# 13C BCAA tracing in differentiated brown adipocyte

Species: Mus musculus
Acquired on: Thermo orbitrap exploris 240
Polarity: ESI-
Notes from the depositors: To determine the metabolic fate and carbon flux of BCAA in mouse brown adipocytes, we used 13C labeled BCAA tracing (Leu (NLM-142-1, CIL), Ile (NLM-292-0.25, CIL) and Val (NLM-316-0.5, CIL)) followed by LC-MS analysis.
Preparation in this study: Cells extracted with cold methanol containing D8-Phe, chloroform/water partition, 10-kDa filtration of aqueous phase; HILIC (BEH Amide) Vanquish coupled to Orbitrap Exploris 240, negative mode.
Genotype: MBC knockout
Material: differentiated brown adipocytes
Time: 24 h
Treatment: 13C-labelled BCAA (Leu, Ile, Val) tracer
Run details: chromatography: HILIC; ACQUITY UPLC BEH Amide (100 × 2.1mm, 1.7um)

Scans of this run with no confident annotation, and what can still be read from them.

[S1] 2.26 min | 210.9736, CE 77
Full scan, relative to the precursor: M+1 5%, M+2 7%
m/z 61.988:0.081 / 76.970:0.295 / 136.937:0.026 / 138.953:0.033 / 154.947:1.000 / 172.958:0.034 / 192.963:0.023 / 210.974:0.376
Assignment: Likely inorganic or metal-containing ion.

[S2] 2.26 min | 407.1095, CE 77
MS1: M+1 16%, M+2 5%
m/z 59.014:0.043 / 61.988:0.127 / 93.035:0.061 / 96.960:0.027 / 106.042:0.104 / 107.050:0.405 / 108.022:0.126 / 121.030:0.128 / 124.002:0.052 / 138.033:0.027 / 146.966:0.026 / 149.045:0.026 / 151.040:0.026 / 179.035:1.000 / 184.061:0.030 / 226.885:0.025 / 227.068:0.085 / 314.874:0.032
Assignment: Ranked ion formulas (unconfirmed): C18H19N2O9- 0.89. If C18H19N2O9-: peaks explained: 227.068 C9H11N2O5-, 179.035 C9H7O4-, 121.030 C7H5O2-, 107.050 C7H7O-, 93.035 C6H5O-, 59.014 C2H3O2-.

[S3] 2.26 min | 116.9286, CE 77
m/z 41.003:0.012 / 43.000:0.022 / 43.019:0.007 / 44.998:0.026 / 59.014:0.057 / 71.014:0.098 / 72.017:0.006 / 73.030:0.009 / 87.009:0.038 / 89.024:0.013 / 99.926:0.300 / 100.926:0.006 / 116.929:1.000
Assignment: No annotation.

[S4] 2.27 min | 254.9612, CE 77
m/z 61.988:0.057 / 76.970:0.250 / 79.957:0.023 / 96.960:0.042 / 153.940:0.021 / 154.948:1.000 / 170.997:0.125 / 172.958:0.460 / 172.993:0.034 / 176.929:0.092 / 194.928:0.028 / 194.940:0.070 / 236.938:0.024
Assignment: Likely inorganic or metal-containing ion. The spectrum may be mixed.

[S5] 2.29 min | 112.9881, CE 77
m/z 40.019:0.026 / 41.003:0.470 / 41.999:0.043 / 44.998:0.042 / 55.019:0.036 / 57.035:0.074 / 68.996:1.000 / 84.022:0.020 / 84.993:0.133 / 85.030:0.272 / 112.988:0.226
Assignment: Ion C4HO4-, likely [M-H]- of C4H2O4; structure open. The spectrum may be mixed.

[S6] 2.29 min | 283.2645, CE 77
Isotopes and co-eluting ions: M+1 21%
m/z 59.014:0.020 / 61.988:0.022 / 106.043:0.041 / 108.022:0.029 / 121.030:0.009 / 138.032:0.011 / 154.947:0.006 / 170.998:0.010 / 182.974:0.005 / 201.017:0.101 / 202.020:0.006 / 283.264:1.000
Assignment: The ion is C18H35O2-.

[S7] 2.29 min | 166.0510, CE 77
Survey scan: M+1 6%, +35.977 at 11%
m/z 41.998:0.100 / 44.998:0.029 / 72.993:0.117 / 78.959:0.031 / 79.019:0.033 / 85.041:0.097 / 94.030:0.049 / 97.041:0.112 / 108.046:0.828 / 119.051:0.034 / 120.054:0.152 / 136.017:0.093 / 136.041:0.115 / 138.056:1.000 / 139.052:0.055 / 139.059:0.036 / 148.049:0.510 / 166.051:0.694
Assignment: Mass differences fit CO to 138.056, CH2O to 136.041. Fragments with one fitting formula: 138.056 C7H8NO2-, 108.046 C6H6NO-, 97.041 C4H5N2O-, 85.041 C3H5N2O-, 72.993 C2HO3-.

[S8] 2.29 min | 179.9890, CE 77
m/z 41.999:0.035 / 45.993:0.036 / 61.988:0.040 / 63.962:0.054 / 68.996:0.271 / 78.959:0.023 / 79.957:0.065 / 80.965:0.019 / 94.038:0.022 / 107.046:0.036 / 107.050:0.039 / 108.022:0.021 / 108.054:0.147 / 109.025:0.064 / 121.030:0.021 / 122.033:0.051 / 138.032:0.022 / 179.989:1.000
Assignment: Best ion formula, uncertain: C3F6NO-. This scan alone may not settle the call. The spectrum may be mixed.

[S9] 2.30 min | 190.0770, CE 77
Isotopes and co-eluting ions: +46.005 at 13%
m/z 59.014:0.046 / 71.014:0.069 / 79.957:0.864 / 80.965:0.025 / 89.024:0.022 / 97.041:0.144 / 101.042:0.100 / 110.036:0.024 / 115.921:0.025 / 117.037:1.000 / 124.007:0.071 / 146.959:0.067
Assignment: Fragments with one fitting formula: 97.041 C4H5N2O-.

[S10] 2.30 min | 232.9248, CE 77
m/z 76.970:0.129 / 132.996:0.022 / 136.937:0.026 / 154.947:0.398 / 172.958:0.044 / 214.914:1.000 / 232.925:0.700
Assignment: Likely inorganic or metal-containing ion.

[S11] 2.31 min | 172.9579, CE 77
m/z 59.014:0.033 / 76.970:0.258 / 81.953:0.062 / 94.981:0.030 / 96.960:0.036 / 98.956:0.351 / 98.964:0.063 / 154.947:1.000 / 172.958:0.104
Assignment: Likely inorganic or metal-containing ion. The spectrum may be mixed.

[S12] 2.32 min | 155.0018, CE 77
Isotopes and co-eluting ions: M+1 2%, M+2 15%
m/z 59.014:1.000 (C2H3O2- loss of CH4O3S) / 73.029:0.025 / 76.970:0.338 (CHO2S- loss of C2H6O3) / 85.004:0.038 / 111.001:0.029 / 111.082:0.029
Assignment: [M+CH3COO]- of CH4O3S; best candidate, uncertain: Methanesulfonic acid, CS(=O)(=O)O. Another ion of the same compound would help confirm this.

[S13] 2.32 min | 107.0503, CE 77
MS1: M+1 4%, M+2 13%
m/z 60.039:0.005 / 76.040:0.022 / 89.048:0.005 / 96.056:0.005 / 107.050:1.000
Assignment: Best ion formula, uncertain: C7H7O-.

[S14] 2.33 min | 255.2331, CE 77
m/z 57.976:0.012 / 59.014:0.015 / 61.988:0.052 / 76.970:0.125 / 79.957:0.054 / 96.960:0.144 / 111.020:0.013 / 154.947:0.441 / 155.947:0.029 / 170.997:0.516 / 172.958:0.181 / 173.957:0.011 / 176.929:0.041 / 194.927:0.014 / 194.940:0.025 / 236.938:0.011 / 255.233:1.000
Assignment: The ion is C16H31O2-. Some main peaks are unassigned, so the spectrum may be mixed. The spectrum may be mixed.

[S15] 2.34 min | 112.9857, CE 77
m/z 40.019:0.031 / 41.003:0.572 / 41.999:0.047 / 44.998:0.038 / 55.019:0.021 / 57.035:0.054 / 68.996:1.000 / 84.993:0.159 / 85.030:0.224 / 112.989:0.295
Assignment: Mass differences fit CO2 to 68.996. Fragments with one fitting formula: 41.003 C2HO-. The spectrum may be mixed.

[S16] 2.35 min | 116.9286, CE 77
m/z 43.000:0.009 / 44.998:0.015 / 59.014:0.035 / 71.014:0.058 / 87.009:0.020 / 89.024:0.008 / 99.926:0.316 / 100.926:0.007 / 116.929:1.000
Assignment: Not annotated.

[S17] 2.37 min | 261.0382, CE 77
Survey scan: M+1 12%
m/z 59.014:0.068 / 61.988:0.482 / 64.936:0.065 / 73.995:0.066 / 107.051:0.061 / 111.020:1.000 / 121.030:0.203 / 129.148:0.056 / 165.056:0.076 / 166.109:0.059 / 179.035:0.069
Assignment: Fragments with one fitting formula: 111.020 C4H3N2O2-, 107.051 C7H7O-, 59.014 C2H3O2-.

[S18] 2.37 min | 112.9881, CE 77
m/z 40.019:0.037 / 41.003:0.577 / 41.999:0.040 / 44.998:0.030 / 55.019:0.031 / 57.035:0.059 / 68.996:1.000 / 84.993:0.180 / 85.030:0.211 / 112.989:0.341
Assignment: Ion C4HO4-, likely [M-H]- of C4H2O4; structure open. The spectrum may be mixed.

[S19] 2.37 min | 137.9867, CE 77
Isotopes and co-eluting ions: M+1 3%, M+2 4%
m/z 63.962:0.030 / 79.957:1.000 / 80.965:0.353 (HO3S- loss of C2H3NO) / 93.973:0.252 / 111.938:0.087 / 119.976:0.057 (C2H2NO3S- loss of H2O) / 120.984:0.087 / 125.963:0.102 / 137.987:0.505 (precursor)
Assignment: [M-H]- of C2H5NO4S; best candidate, uncertain: 2-nitrosoethanesulfonic acid, O=NCCS(=O)(=O)O.
Possible structures for C2H5NO4S [M-H]- (probability): 0.52 2-nitrosoethanesulfonic acid, O=NCCS(=O)(=O)O; 0.48 other

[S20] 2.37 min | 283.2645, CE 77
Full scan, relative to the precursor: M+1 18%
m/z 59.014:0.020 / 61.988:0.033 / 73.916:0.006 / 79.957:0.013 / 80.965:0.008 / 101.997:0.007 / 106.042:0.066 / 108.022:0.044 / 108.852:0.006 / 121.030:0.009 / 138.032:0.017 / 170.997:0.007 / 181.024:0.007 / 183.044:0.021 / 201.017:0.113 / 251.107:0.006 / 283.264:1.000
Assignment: The ion is C18H35O2-.

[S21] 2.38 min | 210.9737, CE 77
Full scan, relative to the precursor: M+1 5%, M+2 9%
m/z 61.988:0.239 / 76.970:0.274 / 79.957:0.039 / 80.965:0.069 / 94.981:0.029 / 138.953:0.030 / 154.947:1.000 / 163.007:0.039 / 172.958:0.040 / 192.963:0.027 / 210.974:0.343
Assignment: Likely inorganic or metal-containing ion.

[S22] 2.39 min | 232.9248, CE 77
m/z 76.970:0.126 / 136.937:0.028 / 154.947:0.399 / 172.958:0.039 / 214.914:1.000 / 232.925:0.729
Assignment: Likely inorganic or metal-containing ion.

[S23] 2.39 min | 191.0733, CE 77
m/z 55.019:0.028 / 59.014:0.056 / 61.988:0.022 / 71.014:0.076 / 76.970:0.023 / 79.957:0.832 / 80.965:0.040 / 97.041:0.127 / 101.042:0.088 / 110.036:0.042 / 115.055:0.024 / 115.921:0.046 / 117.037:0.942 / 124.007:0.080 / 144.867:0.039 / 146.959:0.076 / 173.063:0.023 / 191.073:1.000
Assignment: Fragments with one fitting formula: 71.014 C3H3O2-, 59.014 C2H3O2-. The spectrum may be mixed.

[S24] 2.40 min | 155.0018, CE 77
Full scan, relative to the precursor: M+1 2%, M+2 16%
m/z 41.999:0.020 / 59.014:1.000 (C2H3O2- loss of CH4O3S) / 76.970:0.262 (CHO2S- loss of C2H6O3) / 85.004:0.035 / 94.981:0.022
Assignment: [M+CH3COO]- of CH4O3S; best candidate, uncertain: Methanesulfonic acid, CS(=O)(=O)O. Another ion of the same compound would help confirm this.

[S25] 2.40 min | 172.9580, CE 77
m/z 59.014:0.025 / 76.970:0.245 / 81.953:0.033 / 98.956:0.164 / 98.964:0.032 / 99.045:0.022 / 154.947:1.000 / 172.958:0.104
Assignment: Likely inorganic or metal-containing ion.
